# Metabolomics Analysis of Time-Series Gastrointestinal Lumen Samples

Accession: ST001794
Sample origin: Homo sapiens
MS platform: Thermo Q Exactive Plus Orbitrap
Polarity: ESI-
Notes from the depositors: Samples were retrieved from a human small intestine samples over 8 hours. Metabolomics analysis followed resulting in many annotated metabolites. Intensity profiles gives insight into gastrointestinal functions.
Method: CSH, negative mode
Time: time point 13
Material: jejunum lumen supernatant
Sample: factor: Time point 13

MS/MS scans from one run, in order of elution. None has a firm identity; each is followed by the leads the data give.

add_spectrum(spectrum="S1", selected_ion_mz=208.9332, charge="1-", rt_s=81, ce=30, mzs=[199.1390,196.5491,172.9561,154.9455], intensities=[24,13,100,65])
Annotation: Likely formula C7H5Cl3O ([M-H]-, ion C7H4Cl3O-). Confidence 0.83.
Annotated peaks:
  172.9561 = C7H3Cl2O-

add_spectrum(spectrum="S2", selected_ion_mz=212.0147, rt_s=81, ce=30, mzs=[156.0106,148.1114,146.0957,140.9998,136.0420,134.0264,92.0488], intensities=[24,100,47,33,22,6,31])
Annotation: Not annotated. The spectrum may be mixed.

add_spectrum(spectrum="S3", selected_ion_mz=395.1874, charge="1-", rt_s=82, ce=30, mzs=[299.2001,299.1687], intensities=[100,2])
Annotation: Tentative composition C21H31O5S-. A better scan would help confirm this. Confidence 0.80.
Annotated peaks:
  299.2001 = C20H27O2-

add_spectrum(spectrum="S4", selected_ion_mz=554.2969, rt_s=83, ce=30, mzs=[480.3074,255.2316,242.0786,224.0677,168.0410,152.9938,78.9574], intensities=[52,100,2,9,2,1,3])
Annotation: Tentative formulas, best first: C28H44NO10- 0.18. The spectrum may be mixed.

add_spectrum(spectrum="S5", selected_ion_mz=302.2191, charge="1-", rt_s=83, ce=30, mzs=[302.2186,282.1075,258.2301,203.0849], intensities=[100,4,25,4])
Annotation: Tentative composition C20H29O2-. The selected precursor is its M+1 isotope peak.

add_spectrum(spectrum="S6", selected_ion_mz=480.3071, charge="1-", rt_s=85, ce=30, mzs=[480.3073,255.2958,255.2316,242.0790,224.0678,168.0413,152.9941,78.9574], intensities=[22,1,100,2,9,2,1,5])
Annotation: Likely formula C23H48NO7P ([M-H]-, ion C23H47NO7P-). Likely class: Glycerophospholipids. Confidence 0.99.
Candidates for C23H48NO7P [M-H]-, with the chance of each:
  CCCCCCCCCCCCCCCC(=O)OCC(O)COP(=O)(O)OCCN(C)C, p=30%
  something else, p=70%
Annotated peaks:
  480.3073 = C23H47NO7P- precursor
  255.2316 = C16H31O2-
  224.0678 = C7H15NO5P-

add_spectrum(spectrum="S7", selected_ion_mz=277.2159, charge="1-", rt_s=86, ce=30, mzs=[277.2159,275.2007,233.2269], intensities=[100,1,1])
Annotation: Likely formula C18H30O2 ([M-H]-, ion C18H29O2-).

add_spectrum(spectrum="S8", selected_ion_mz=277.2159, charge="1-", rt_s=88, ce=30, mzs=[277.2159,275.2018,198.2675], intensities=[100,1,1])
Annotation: The ion is C18H29O2-. A better scan would help confirm this.

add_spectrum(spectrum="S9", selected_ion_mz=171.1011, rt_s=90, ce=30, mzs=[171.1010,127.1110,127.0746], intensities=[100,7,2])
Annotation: Tentative composition C9H15O3-. Confidence 0.77.
Annotated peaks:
  171.1010 = C9H15O3- precursor
  127.1110 = C8H15O-
  127.0746 = C7H11O2-

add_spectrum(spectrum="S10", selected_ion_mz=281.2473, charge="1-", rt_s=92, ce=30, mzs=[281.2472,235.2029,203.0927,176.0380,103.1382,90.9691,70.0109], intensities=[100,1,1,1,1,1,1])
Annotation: Tentative composition C18H33O2-. May be an in-source fragment.

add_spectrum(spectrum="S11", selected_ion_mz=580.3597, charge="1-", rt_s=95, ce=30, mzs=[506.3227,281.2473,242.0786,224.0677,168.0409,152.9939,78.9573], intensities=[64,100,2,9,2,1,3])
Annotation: A weak lead: LPC 18:1, C26H52NO7P, [M+CH3COO]-. Confidence 0.57.
Annotated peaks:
  506.3227 = C25H49NO7P-
  281.2473 = C18H33O2-
  224.0677 = C7H15NO5P-

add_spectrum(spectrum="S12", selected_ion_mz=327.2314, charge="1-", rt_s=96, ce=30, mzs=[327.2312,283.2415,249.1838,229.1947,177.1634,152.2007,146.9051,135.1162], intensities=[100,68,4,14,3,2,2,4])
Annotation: A weak lead: FA 22:6, C22H32O2, [M-H]-. Confidence 0.51.
Annotated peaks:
  327.2312 = C22H31O2- precursor
  283.2415 = C21H31-
  249.1838 = C16H25O2-
  229.1947 = C17H25-
  177.1634 = C13H21-
  135.1162 = C10H15-

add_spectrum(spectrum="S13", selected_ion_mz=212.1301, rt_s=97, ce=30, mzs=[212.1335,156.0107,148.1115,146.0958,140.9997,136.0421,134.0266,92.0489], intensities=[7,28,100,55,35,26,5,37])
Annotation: Unassigned. The spectrum may be mixed.

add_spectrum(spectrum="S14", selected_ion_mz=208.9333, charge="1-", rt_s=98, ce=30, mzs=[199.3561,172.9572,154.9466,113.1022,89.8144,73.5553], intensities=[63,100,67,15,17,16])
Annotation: The ion is C7H4Cl3O-. A better scan would help confirm this.

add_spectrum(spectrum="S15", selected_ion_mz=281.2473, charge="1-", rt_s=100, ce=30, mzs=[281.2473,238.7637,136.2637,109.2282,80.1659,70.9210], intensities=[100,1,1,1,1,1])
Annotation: Tentative composition C18H33O2-. A better scan would help confirm this.

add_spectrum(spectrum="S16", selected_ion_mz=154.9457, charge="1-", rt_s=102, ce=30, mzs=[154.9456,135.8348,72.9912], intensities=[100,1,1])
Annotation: Tentative composition C7HCl2-. May be an in-source fragment.

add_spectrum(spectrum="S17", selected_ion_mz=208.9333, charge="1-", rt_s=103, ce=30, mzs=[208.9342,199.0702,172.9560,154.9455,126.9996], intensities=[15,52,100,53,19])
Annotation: Likely formula C7H5Cl3O ([M-H]-, ion C7H4Cl3O-). Confidence 0.76.
Annotated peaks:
  208.9342 = C7H4Cl3O- precursor
  172.9560 = C7H3Cl2O-

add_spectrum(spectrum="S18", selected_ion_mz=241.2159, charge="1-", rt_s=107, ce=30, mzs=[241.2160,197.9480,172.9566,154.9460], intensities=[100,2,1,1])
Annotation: Tentative composition C15H29O2-. A better scan would help confirm this.

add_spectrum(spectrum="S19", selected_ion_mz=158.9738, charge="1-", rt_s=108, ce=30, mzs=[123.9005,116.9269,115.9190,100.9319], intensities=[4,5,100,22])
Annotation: Likely inorganic or metal-containing ion. Confidence 0.80.

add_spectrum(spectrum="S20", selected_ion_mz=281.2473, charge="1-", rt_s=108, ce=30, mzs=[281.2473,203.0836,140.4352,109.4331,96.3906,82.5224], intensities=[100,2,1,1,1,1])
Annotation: Tentative composition C18H33O2-. A better scan would help confirm this.

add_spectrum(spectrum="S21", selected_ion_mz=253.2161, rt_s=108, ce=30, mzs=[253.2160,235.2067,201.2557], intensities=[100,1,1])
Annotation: The ion is C16H29O2-. A better scan would help confirm this.

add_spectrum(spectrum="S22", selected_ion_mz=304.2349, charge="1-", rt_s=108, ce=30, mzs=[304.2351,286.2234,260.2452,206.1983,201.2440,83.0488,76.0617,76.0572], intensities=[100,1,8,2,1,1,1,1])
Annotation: The ion is C20H31O2-. The selected precursor is its M+1 isotope peak.

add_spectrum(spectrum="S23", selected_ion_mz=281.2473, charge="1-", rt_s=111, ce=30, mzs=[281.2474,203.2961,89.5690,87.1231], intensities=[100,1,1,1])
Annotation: Tentative composition C18H33O2-. A better scan would help confirm this.

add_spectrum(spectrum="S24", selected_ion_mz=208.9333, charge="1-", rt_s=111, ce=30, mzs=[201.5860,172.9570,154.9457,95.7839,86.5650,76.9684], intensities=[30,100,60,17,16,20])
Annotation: The ion is C7H4Cl3O-. A better scan would help confirm this.

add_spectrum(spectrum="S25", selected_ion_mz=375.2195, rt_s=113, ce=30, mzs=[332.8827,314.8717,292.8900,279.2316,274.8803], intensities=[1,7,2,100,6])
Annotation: Tentative formulas, best first: C19H35O5S- 0.08.

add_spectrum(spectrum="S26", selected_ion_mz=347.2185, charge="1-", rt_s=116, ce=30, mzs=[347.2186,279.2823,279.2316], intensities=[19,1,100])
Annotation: Tentative composition C19H32NaO4-. Another ion of the same compound would help confirm this. Confidence 0.74.
Annotated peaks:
  347.2186 = C19H32NaO4- precursor
  279.2316 = C18H31O2-

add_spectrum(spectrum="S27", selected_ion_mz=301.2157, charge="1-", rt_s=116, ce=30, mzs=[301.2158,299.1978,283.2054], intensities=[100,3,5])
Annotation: Tentative composition C20H29O2-. A better scan would help confirm this. Confidence 0.70.
Annotated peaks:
  301.2158 = C20H29O2- precursor
  283.2054 = C20H27O-

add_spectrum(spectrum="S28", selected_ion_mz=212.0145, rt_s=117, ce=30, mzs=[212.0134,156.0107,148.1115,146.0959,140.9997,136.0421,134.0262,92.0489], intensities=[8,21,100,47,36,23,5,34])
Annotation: Not annotated. The spectrum may be mixed.

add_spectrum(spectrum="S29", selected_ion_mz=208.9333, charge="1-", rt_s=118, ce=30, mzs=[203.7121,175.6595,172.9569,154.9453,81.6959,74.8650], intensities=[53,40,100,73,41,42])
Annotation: Tentative composition C7H4Cl3O-. A better scan would help confirm this.
